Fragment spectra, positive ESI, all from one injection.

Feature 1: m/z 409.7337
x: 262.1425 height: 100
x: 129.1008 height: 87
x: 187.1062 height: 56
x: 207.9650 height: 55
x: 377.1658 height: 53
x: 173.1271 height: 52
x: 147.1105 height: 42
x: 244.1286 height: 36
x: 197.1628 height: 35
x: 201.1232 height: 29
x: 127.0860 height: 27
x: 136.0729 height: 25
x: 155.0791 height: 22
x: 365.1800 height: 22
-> Low-mass fragments fit 127.0860 C6H11N2O+. Retention 2.1 min.

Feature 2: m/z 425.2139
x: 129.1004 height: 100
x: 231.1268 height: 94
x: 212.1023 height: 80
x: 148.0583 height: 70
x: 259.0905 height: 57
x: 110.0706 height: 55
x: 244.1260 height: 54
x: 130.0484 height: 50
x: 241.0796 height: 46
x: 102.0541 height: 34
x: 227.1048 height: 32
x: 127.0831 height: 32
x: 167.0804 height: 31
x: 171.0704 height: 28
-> Low-mass fragments fit 130.0484 C5H8NO3+, 102.0541 C4H8NO2+. Retention 3.2 min.

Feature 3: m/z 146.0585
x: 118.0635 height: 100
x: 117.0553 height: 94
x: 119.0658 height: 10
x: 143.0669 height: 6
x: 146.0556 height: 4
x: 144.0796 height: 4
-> Mass differences fit CO to 118.0635. Low-mass fragments fit 118.0635 C8H8N+. Retention 5.7 min.

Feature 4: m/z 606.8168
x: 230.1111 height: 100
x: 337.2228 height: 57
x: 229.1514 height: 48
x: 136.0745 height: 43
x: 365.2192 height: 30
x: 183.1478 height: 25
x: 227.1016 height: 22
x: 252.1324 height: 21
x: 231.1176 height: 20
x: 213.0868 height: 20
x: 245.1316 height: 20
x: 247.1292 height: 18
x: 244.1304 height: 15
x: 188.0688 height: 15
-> No confident match or formula. Retention 7.2 min.

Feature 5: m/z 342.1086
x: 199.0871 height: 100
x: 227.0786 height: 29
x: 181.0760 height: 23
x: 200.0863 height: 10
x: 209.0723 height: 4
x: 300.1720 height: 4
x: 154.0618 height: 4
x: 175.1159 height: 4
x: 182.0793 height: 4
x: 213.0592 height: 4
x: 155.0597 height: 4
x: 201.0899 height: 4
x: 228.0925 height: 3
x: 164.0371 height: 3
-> Ion formula probably C17H16N3O5+. A better scan would help confirm this. Retention 8.2 min.

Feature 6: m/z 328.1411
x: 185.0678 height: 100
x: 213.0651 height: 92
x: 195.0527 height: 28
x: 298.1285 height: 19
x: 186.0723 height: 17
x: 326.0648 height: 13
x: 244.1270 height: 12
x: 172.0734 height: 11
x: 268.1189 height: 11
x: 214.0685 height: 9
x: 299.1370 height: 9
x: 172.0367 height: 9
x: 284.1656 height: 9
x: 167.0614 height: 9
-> Mass differences fit CH2O to 298.1285, C2H4O2 to 268.1189. Retention 9.7 min.

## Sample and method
Organism or sample type: Staphylococcus aureus
Instrument: maXis
Study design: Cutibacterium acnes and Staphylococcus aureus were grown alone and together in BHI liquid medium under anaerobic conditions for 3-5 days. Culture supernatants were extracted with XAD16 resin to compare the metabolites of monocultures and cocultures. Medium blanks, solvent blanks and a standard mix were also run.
Strain: JE2
Setting: anaerobic culture
Material: culture supernatant XAD16 extract
Method: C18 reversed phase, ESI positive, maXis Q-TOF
Medium: BHI liquid medium
Treatment: monoculture
Dataset: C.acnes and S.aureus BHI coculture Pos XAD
